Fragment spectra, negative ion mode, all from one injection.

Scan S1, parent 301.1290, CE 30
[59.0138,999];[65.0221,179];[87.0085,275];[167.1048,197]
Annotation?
Tentative composition C14H21O7-. The spectrum may be mixed. tR 133 s.
Fragment ions: 87.0085 = C3H3O3-; 59.0138 = C2H3O2-

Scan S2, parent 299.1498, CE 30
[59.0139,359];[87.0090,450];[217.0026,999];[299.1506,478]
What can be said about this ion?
Tentative composition C15H23O6-. Another ion of the same compound would help confirm this. The spectrum may be mixed. tR 133 s.

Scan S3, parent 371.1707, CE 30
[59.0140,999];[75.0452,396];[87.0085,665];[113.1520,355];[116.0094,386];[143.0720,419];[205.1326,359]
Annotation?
The ion is C18H27O8-. This scan alone may not settle the call. The spectrum may be mixed. tR 133 s.
Fragment ions: 143.0720 = C7H11O3-; 87.0085 = C3H3O3-; 75.0452 = C3H7O2-; 59.0140 = C2H3O2-

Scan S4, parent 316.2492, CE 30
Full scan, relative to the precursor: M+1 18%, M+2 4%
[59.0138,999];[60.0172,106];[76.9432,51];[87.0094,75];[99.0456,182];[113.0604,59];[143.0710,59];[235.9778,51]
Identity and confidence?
Ion C17H34NO4-, likely [M-H]- of C17H35NO4; structure open. This scan alone may not settle the call. tR 132 s.
Fragment ions: 143.0710 = C7H11O3-; 113.0604 = C6H9O2-; 99.0456 = C5H7O2-; 87.0094 = C3H3O3-; 59.0138 = C2H3O2-

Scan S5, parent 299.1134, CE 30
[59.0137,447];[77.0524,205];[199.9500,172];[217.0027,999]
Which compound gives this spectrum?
Tentative composition C14H19O7-. Another ion of the same compound would help confirm this. The spectrum may be mixed. tR 131 s.

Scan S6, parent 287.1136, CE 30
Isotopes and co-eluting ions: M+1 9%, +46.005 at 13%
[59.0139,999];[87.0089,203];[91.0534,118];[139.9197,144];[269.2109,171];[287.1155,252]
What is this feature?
Tentative composition C13H19O7-. tR 133 s.
Fragment ions: 287.1155 = C13H19O7- precursor; 87.0089 = C3H3O3-; 59.0139 = C2H3O2-

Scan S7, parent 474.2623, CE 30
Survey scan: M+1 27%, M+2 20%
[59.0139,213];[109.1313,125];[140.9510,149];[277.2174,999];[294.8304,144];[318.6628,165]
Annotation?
Probably LPE 18:3, C23H42NO7P, as [M-H]-. tR 131 s.
Fragment ions: 277.2174 = C18H29O2-; 59.0139 = C2H3O2-

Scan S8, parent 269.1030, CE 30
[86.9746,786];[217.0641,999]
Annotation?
Tentative composition C13H17O6-. This scan alone may not settle the call. The spectrum may be mixed. tR 132 s.

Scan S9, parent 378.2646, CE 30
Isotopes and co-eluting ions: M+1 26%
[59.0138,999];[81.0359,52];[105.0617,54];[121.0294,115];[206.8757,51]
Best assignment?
Ion C22H36NO4-, likely [M-H]- of C22H37NO4; structure open. tR 131 s.
Fragment ions: 121.0294 = C7H5O2-; 59.0138 = C2H3O2-

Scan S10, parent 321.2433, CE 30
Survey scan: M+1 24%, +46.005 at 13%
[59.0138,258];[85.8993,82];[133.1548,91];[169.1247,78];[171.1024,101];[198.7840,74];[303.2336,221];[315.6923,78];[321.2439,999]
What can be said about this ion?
Tentative composition C20H33O3-. tR 131 s.
Fragment ions: 321.2439 = C20H33O3- precursor; 303.2336 = C20H31O2- (H2O lost); 171.1024 = C9H15O3-; 59.0138 = C2H3O2-

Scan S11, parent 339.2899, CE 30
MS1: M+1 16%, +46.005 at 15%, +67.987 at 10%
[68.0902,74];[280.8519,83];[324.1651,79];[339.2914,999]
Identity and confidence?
Tentative composition C21H39O3-. This scan alone may not settle the call. tR 133 s.

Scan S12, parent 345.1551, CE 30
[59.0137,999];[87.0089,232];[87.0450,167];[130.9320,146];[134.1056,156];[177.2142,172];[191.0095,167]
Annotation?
Tentative composition C16H25O8-. The spectrum may be mixed. tR 131 s.
Fragment ions: 87.0450 = C4H7O2-; 87.0089 = C3H3O3-; 59.0137 = C2H3O2-

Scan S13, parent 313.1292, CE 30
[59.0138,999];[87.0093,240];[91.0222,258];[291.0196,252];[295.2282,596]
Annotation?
Tentative composition C15H21O7-. This scan alone may not settle the call. The spectrum may be mixed. tR 133 s.
Fragment ions: 87.0093 = C3H3O3-; 59.0138 = C2H3O2-

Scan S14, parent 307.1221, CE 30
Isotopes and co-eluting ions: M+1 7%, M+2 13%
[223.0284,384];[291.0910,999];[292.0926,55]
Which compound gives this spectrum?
Tentative formulas, best first: C13H23O6S- (score 0.56, explains 73%). If right, neutral C13H24O6S, [M-H]-. Assuming C13H23O6S-: assigned ions: 291.0910 C12H19O6S-, 223.0284 C7H11O6S-. tR 131 s.

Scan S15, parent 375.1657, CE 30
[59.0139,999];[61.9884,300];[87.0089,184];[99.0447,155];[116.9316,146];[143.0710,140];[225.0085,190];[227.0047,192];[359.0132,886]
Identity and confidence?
Tentative composition C17H27O9-. This scan alone may not settle the call. Some main peaks are unassigned, so the spectrum may be mixed. The spectrum may be mixed. tR 131 s.

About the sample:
Source: Caenorhabditis elegans
MS platform: Thermo Orbitrap ID-X Tribrid
Study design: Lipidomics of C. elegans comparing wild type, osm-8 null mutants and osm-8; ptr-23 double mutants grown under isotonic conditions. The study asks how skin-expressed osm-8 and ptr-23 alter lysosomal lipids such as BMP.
Medium: NGM plates with OP50, 51 mM NaCl
Genotype: wild type
Material: whole worms (day 1 adults)
Method: negative mode lipidomics, C18
Time: day 1 adult
Dataset: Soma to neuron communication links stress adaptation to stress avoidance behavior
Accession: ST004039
